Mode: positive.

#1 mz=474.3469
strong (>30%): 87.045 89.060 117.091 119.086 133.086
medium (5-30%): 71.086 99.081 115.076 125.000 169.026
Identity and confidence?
Small ions: 119.086 C9H11+, 117.091 C6H13O2+, 115.076 C6H11O2+, 99.081 C6H11O+, 89.060 C4H9O2+, 87.045 C4H7O2+, 71.086 C5H11+. It comes off at 24.8 min.

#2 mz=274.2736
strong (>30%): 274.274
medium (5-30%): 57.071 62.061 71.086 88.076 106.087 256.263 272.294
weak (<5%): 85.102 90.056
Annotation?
Small ions: 106.087 C4H12NO2+, 90.056 C3H8NO2+, 88.076 C4H10NO+, 85.102 C6H13+, 71.086 C5H11+, 62.061 C2H8NO+, 57.071 C4H9+. It comes off at 24.8 min.

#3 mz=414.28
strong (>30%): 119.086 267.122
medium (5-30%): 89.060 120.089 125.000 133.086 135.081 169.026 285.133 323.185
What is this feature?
Small ions: 119.086 C9H11+, 89.060 C4H9O2+. It comes off at 24.8 min.

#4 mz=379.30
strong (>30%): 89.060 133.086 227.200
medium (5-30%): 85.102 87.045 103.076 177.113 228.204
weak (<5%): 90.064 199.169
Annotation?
Small ions: 103.076 C5H11O2+, 89.060 C4H9O2+, 87.045 C4H7O2+, 85.102 C6H13+. It comes off at 24.8 min.

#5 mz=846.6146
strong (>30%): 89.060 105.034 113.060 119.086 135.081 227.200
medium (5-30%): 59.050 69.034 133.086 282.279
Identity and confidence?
Small ions: 119.086 C9H11+, 113.060 C6H9O2+, 89.060 C4H9O2+, 69.034 C4H5O+, 59.050 C3H7O+. It comes off at 24.8 min.

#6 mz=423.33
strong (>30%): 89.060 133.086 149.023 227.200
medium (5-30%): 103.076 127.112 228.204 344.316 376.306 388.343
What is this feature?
Small ions: 103.076 C5H11O2+, 89.060 C4H9O2+. It comes off at 24.8 min.

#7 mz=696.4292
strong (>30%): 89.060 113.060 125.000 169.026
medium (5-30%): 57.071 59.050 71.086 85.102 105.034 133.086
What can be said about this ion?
Small ions: 113.060 C6H9O2+, 89.060 C4H9O2+, 85.102 C6H13+, 71.086 C5H11+, 59.050 C3H7O+, 57.071 C4H9+. It comes off at 24.8 min.

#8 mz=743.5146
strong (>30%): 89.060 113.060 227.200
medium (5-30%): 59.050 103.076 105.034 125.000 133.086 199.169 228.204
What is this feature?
Small ions: 113.060 C6H9O2+, 103.076 C5H11O2+, 89.060 C4H9O2+, 59.050 C3H7O+. It comes off at 24.8 min.

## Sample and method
Species: Theonella swinhoei
Acquired on: Q Exactive
Preparation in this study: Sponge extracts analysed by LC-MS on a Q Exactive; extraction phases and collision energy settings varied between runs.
Data set: Theonella swinhoei (white chemotype)
Accession: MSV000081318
